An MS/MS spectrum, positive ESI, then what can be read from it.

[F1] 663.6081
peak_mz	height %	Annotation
661.4605	7.3
409.3656	7.3
408.3651	7.8
407.3655	33.4	C30H47+
351.3005	7.8
323.2680	8.0
285.2588	9.8	C21H33+
269.2265	11.1	C20H29+
257.2258	9.0	C19H29+
232.2203	8.6
231.2113	23.0	C17H27+
225.1655	7.3
219.2086	8.3
217.1973	33.4
215.1815	24.3
205.2000	23.4
204.1801	9.1
203.1807	29.5
192.1817	8.3
191.1791	100.0	C14H23+
189.1630	48.9	C14H21+
187.1460	10.1
175.1486	12.6	C13H19+
161.1318	26.3	C12H17+
159.1130	7.3
150.1372	7.9
149.1302	8.3
147.1184	15.7
136.0635	10.2
135.1123	7.8
133.1009	13.9	C10H13+
123.1126	7.4
121.1015	14.9	C9H13+
119.0864	10.9
107.0839	9.0
95.0867	18.8
Call: Tentative composition C46H79O2+. Retention 9.9 min.

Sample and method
Acquired on: maXis
Sample metadata: method: C18 reversed phase LC, maXis Q-TOF, ESI positive; run type: blank
Dataset: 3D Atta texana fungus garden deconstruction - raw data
